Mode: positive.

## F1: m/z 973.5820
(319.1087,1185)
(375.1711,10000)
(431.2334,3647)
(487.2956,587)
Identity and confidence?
Ion formula probably C58H87O8P2+. Retention time: 923 s.
Annotated peaks: m/z 319.1087 C17H20O4P+; m/z 375.1711 C21H28O4P+; m/z 431.2334 C25H36O4P+
Chance of each structure for C29H43O4P [2M+H]+: CC(C)(C)c1cc2c(c(C(C)(C)C)c1)OP(=O)(O)Oc1c(cc(C(C)(C)C)cc1C(C)(C)C)C2 (30%); none of these (70%)

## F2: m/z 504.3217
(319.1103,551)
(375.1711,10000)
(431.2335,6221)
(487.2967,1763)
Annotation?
Ion formula probably C29H47NO4P+. Retention time: 927 s.
Annotated peaks: m/z 375.1711 C21H28O4P+ (C8H19N lost); m/z 431.2335 C25H36O4P+ (C4H11N lost); m/z 487.2967 C29H44O4P+ (NH3 lost)
Chance of each structure for C29H43O4P [M+NH4]+: CC(C)(C)c1cc2c(c(C(C)(C)C)c1)OP(=O)(O)Oc1c(cc(C(C)(C)C)cc1C(C)(C)C)C2 (47%); none of these (53%)

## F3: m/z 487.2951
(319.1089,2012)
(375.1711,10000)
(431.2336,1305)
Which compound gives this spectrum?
Tentatively CC(C)(C)c1cc2c(c(C(C)(C)C)c1)OP(=O)(O)Oc1c(cc(C(C)(C)C)cc1C(C)(C)C)C2 (C29H43O4P, [M+H]+). Likely class: Organic phosphoric acids and derivatives. Retention time: 928 s.
Annotated peaks: m/z 319.1089 C17H20O4P+ (C12H24 lost); m/z 375.1711 C21H28O4P+ (C8H16 lost); m/z 431.2336 C25H36O4P+ (C4H8 lost)
Chance of each structure for C29H43O4P [M+H]+: CC(C)(C)c1cc2c(c(C(C)(C)C)c1)OP(=O)(O)Oc1c(cc(C(C)(C)C)cc1C(C)(C)C)C2 (54%); CC(C)(C)c1ccc2c(C(C)(C)C)c1Cc1c(C(C)(C)C)ccc(c1C(C)(C)C)OP(=O)(O)O2 (4%); COP1(=O)Oc2c(cc(C(C)(C)C)cc2C(C)(C)C)-c2cc(C(C)(C)C)cc(C(C)(C)C)c2O1 (4%); CC(C)(C)c1cc2c(c(C(C)(C)C)c1)Cc1c(cc(C(C)(C)C)cc1C(C)(C)C)OP(=O)(O)O2 (4%); none of these (34%)

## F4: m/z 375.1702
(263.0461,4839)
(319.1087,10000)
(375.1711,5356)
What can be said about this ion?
Ion formula probably C21H28O4P+. May be an in-source fragment. Retention time: 928 s.
Annotated peaks: m/z 263.0461 C13H12O4P+ (C8H16 lost); m/z 319.1087 C17H20O4P+ (C4H8 lost); m/z 375.1711 C21H28O4P+ (precursor)

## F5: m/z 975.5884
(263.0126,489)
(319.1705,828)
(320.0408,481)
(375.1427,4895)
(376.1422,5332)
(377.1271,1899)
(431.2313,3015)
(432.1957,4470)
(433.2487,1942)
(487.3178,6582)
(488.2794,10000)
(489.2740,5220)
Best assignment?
Ion formula probably C58H87O8P2+. The selected precursor is its M+2 isotope peak. Retention time: 931 s.

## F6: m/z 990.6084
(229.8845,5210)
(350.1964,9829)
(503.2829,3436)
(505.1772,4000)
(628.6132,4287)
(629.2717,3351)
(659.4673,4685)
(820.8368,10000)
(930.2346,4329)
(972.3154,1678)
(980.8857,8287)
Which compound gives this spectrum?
Ion formula probably C58H90NO8P2+. Another ion of the same compound would help confirm this. Retention time: 935 s.

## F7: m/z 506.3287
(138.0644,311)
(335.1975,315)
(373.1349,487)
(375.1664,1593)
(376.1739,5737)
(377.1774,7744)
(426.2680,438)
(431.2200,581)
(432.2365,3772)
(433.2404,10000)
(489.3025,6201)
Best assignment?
Neutral losses: NH3 to 489.3025. No formula scored well. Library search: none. Retention time: 939 s.

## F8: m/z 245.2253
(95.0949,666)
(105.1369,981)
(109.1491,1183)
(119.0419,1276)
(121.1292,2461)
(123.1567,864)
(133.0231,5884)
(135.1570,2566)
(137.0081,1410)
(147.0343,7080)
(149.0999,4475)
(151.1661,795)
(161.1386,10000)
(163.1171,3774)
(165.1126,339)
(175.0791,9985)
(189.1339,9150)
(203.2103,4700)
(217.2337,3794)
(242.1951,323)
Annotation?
The ion is C18H29+. This scan alone may not settle the call. Some main peaks are unassigned, so the spectrum may be mixed. Retention time: 946 s.

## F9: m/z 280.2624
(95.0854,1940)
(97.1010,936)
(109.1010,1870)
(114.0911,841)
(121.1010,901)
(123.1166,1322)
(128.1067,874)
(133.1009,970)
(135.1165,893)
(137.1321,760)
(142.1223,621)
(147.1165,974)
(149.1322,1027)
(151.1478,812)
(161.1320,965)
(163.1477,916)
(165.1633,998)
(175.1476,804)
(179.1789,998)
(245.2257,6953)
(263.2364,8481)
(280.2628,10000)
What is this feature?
Likely the lipid FA 18:2 amide (C18H33NO, [M+H]+). Retention time: 947 s.
Annotated peaks: m/z 95.0854 C7H11+ (C11H23NO lost); m/z 97.1010 C7H13+ (C11H21NO lost); m/z 109.1010 C8H13+ (C10H21NO lost); m/z 114.0911 C6H12NO+ (C12H22 lost); m/z 121.1010 C9H13+ (C9H21NO lost); m/z 123.1166 C9H15+ (C9H19NO lost); m/z 128.1067 C7H14NO+ (C11H20 lost); m/z 133.1009 C10H13+ (C8H21NO lost); m/z 135.1165 C10H15+ (C8H19NO lost); m/z 137.1321 C10H17+ (C8H17NO lost); m/z 142.1223 C8H16NO+ (C10H18 lost); m/z 147.1165 C11H15+ (C7H19NO lost); m/z 149.1322 C11H17+ (C7H17NO lost); m/z 151.1478 C11H19+ (C7H15NO lost); m/z 163.1477 C12H19+ (C6H15NO lost); m/z 165.1633 C12H21+ (C6H13NO lost); m/z 179.1789 C13H23+ (C5H11NO lost); m/z 245.2257 C18H29+ (H2O + NH3 lost); m/z 263.2364 C18H31O+ (NH3 lost); m/z 280.2628 C18H34NO+ (precursor)

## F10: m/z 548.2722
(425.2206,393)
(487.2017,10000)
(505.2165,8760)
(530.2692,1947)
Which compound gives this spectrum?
The ion is C27H44NNaO7P+. This scan alone may not settle the call. Retention time: 948 s.

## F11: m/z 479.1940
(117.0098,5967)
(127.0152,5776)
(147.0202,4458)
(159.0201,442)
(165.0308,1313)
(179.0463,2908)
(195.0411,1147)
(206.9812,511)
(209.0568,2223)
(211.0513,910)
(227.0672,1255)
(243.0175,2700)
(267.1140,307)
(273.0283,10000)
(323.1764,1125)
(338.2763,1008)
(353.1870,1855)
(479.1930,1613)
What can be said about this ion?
Likely formula C21H36O8P2 ([M+H]+, ion C21H37O8P2+). Retention time: 948 s.
Annotated peaks: m/z 127.0152 C2H8O4P+; m/z 147.0202 C5H8O3P+; m/z 159.0201 C6H8O3P+; m/z 165.0308 C5H10O4P+; m/z 179.0463 C6H12O4P+; m/z 195.0411 C6H12O5P+; m/z 206.9812 C2H9O7P2+; m/z 209.0568 C7H14O5P+; m/z 211.0513 C10H12O3P+; m/z 243.0175 C6H13O6P2+; m/z 273.0283 C7H15O7P2+; m/z 323.1764 C18H28O3P+ (C3H9O5P lost); m/z 353.1870 C19H30O4P+ (C2H7O4P lost); m/z 479.1930 C21H37O8P2+ (precursor)
Chance of each structure for C21H36O8P2 [M+H]+: COP(=O)(OC)OCC1(CO)COP(Oc2ccc(C(C)(C)C)cc2C(C)(C)C)OC1 (in silico) (13%); none of these (87%)

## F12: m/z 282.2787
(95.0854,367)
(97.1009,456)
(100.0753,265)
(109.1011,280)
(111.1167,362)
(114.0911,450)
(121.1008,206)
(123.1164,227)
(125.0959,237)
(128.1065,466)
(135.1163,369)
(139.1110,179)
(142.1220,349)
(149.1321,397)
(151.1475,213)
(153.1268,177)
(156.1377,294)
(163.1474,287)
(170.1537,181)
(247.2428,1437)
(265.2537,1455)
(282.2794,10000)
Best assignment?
The ion is C18H36NO+. Likely class: Fatty Acyls. Retention time: 957 s.
Annotated peaks: m/z 95.0854 C7H11+ (C11H25NO lost); m/z 97.1009 C7H13+ (C11H23NO lost); m/z 100.0753 C5H10NO+ (C13H26 lost); m/z 109.1011 C8H13+ (C10H23NO lost); m/z 111.1167 C8H15+ (C10H21NO lost); m/z 114.0911 C6H12NO+ (C12H24 lost); m/z 121.1008 C9H13+ (C9H23NO lost); m/z 123.1164 C9H15+ (C9H21NO lost); m/z 125.0959 C8H13O+ (C10H23N lost); m/z 128.1065 C7H14NO+ (C11H22 lost); m/z 135.1163 C10H15+ (C8H21NO lost); m/z 139.1110 C9H15O+ (C9H21N lost); m/z 142.1220 C8H16NO+ (C10H20 lost); m/z 149.1321 C11H17+ (C7H19NO lost); m/z 151.1475 C11H19+ (C7H17NO lost); m/z 153.1268 C10H17O+ (C8H19N lost); m/z 156.1377 C9H18NO+ (C9H18 lost); m/z 170.1537 C10H20NO+ (C8H16 lost); m/z 282.2794 C18H36NO+ (precursor)

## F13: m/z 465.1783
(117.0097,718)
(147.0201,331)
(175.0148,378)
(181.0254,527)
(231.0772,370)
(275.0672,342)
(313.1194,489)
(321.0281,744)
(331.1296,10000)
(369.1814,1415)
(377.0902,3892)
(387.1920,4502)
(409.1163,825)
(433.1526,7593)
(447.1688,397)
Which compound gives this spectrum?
Neutral losses: CH4O to 433.1526. Ranked ion formulas (unconfirmed): C20H35O8P2+ 0.63. Top candidate: [M+H]+ of C20H34O8P2. If C20H35O8P2+: peaks explained: 433.1526 C19H31O7P2+, 409.1163 C16H27O8P2+, 377.0902 C15H23O7P2+, 369.1814 C19H30O5P+, 321.0281 C11H15O7P2+, 313.1194 C15H22O5P+, 181.0254 C5H10O5P+. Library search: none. Retention time: 967 s.

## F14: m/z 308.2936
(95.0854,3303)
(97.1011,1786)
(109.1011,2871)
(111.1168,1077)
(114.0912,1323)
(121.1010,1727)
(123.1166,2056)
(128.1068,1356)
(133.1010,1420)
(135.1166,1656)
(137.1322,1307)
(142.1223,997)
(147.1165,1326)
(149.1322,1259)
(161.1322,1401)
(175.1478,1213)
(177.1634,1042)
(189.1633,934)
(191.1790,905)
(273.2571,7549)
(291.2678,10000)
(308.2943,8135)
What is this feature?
Likely the lipid FA 20:2 amide (C20H37NO, [M+H]+). Retention time: 971 s.
Annotated peaks: m/z 95.0854 C7H11+; m/z 97.1011 C7H13+; m/z 109.1011 C8H13+ (C12H25NO lost); m/z 111.1168 C8H15+ (C12H23NO lost); m/z 114.0912 C6H12NO+ (C14H26 lost); m/z 121.1010 C9H13+ (C11H25NO lost); m/z 123.1166 C9H15+ (C11H23NO lost); m/z 128.1068 C7H14NO+ (C13H24 lost); m/z 133.1010 C10H13+ (C10H25NO lost); m/z 135.1166 C10H15+ (C10H23NO lost); m/z 137.1322 C10H17+ (C10H21NO lost); m/z 142.1223 C8H16NO+ (C12H22 lost); m/z 147.1165 C11H15+ (C9H23NO lost); m/z 149.1322 C11H17+ (C9H21NO lost); m/z 161.1322 C12H17+ (C8H21NO lost); m/z 177.1634 C13H21+ (C7H17NO lost); m/z 191.1790 C14H23+ (C6H15NO lost); m/z 273.2571 C20H33+ (H2O + NH3 lost); m/z 291.2678 C20H35O+ (NH3 lost); m/z 308.2943 C20H38NO+ (precursor)

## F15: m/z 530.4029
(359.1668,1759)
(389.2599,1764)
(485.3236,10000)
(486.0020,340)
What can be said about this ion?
Ion formula probably C29H56NO7+. This scan alone may not settle the call. Some main peaks are unassigned, so the spectrum may be mixed. Retention time: 989 s.

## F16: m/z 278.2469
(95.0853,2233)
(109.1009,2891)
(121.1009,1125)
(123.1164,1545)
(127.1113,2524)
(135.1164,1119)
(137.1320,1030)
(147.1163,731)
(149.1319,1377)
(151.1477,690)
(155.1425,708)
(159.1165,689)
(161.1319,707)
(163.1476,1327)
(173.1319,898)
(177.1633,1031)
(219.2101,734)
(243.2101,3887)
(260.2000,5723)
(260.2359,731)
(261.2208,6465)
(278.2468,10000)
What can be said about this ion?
Tentatively the lipid FA 18:3 amide (C18H31NO, [M+H]+). Retention time: 989 s.
Annotated peaks: m/z 95.0853 C7H11+ (C11H21NO lost); m/z 109.1009 C8H13+ (C10H19NO lost); m/z 121.1009 C9H13+ (C9H19NO lost); m/z 123.1164 C9H15+ (C9H17NO lost); m/z 127.1113 C8H15O+ (C10H17N lost); m/z 135.1164 C10H15+ (C8H17NO lost); m/z 137.1320 C10H17+ (C8H15NO lost); m/z 147.1163 C11H15+ (C7H17NO lost); m/z 149.1319 C11H17+ (C7H15NO lost); m/z 151.1477 C11H19+ (C7H13NO lost); m/z 155.1425 C10H19O+ (C8H13N lost); m/z 161.1319 C12H17+ (C6H15NO lost); m/z 163.1476 C12H19+ (C6H13NO lost); m/z 177.1633 C13H21+ (C5H11NO lost); m/z 219.2101 C16H27+ (C2H5NO lost); m/z 243.2101 C18H27+ (H2O + NH3 lost); m/z 260.2359 C18H30N+ (H2O lost); m/z 261.2208 C18H29O+ (NH3 lost); m/z 278.2468 C18H32NO+ (precursor)

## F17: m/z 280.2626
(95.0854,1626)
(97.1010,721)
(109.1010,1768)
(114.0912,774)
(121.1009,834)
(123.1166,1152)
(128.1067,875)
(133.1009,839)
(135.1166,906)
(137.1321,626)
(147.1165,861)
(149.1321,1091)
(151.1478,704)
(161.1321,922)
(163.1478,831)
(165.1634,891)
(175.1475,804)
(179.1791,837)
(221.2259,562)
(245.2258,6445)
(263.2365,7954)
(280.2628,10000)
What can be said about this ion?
Likely the lipid FA 18:2 amide (C18H33NO, [M+H]+). Retention time: 1010 s.
Annotated peaks: m/z 95.0854 C7H11+ (C11H23NO lost); m/z 97.1010 C7H13+ (C11H21NO lost); m/z 109.1010 C8H13+ (C10H21NO lost); m/z 114.0912 C6H12NO+ (C12H22 lost); m/z 121.1009 C9H13+ (C9H21NO lost); m/z 123.1166 C9H15+ (C9H19NO lost); m/z 128.1067 C7H14NO+ (C11H20 lost); m/z 133.1009 C10H13+ (C8H21NO lost); m/z 135.1166 C10H15+ (C8H19NO lost); m/z 137.1321 C10H17+ (C8H17NO lost); m/z 147.1165 C11H15+ (C7H19NO lost); m/z 149.1321 C11H17+ (C7H17NO lost); m/z 151.1478 C11H19+ (C7H15NO lost); m/z 163.1478 C12H19+ (C6H15NO lost); m/z 165.1634 C12H21+ (C6H13NO lost); m/z 179.1791 C13H23+ (C5H11NO lost); m/z 221.2259 C16H29+ (C2H5NO lost); m/z 245.2258 C18H29+ (H2O + NH3 lost); m/z 263.2365 C18H31O+ (NH3 lost); m/z 280.2628 C18H34NO+ (precursor)

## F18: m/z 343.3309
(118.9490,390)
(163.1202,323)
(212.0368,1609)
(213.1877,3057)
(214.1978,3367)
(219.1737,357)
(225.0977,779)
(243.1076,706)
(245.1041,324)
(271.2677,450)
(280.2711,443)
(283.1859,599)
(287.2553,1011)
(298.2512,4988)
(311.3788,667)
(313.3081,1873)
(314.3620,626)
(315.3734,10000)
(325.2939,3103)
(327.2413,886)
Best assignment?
Ion formula probably C20H43N2O2+. This scan alone may not settle the call. Some main peaks are unassigned, so the spectrum may be mixed. Retention time: 1013 s.

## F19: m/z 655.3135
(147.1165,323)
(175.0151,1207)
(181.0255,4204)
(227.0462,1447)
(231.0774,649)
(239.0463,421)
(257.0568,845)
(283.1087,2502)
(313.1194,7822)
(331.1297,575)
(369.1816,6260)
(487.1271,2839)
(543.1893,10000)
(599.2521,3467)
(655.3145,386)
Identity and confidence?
Neutral losses: C4H8 to 599.2521. Ranked ion formulas (unconfirmed): C40H44N2NaO5+ 0.21. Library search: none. Retention time: 1014 s.

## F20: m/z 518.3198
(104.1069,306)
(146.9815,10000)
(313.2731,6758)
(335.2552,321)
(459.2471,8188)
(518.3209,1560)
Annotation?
Tentatively the lipid LPC 16:0 (C24H50NO7P, [M+Na]+). Retention time: 1019 s.
Annotated peaks: m/z 146.9815 C2H5NaO4P+; m/z 313.2731 C19H37O3+; m/z 459.2471 C21H41NaO7P+ (C3H9N lost); m/z 518.3209 C24H50NNaO7P+ (precursor)

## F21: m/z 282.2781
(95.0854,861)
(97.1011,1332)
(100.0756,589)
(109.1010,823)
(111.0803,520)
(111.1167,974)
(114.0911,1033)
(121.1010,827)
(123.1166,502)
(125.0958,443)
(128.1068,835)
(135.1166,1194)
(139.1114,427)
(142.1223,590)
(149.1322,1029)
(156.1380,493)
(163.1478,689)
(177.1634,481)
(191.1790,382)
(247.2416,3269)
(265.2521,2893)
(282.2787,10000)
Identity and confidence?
Tentatively the lipid FA 18:1 amide (C18H35NO, [M+H]+). Retention time: 1020 s.
Annotated peaks: m/z 95.0854 C7H11+ (C11H25NO lost); m/z 97.1011 C7H13+ (C11H23NO lost); m/z 100.0756 C5H10NO+ (C13H26 lost); m/z 109.1010 C8H13+ (C10H23NO lost); m/z 111.0803 C7H11O+ (C11H25N lost); m/z 111.1167 C8H15+ (C10H21NO lost); m/z 114.0911 C6H12NO+ (C12H24 lost); m/z 121.1010 C9H13+ (C9H23NO lost); m/z 123.1166 C9H15+ (C9H21NO lost); m/z 125.0958 C8H13O+ (C10H23N lost); m/z 128.1068 C7H14NO+ (C11H22 lost); m/z 135.1166 C10H15+ (C8H21NO lost); m/z 139.1114 C9H15O+ (C9H21N lost); m/z 142.1223 C8H16NO+ (C10H20 lost); m/z 149.1322 C11H17+ (C7H19NO lost); m/z 156.1380 C9H18NO+ (C9H18 lost); m/z 247.2416 C18H31+ (H2O + NH3 lost); m/z 265.2521 C18H33O+ (NH3 lost); m/z 282.2787 C18H36NO+ (precursor)

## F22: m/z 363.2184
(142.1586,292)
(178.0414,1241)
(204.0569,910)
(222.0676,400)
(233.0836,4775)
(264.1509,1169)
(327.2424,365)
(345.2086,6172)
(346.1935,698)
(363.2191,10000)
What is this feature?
Likely formula C21H31ClN2O ([M+H]+, ion C21H32ClN2O+). Retention time: 1021 s.
Annotated peaks: m/z 142.1586 C9H20N+; m/z 178.0414 C10H9ClN+ (C11H23NO lost); m/z 204.0569 C12H11ClN+ (C9H21NO lost); m/z 222.0676 C12H13ClNO+ (C9H19N lost); m/z 233.0836 C13H14ClN2+ (C8H18O lost); m/z 264.1509 C16H23ClN+ (C5H9NO lost); m/z 327.2424 C21H31N2O+ (HCl lost); m/z 345.2086 C21H30ClN2+ (H2O lost); m/z 346.1935 C21H29ClNO+ (NH3 lost); m/z 363.2191 C21H32ClN2O+ (precursor)

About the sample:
Organism: Mus musculus
MS platform: LTQ Orbitrap Velos
Strain: C57BL/6J
Method: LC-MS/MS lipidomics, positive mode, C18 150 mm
Time: 6 days
Material: brain cortex
Treatment: West Nile virus E218A mutant
Extract: MPLEx chloroform/methanol, lipid phase
Title: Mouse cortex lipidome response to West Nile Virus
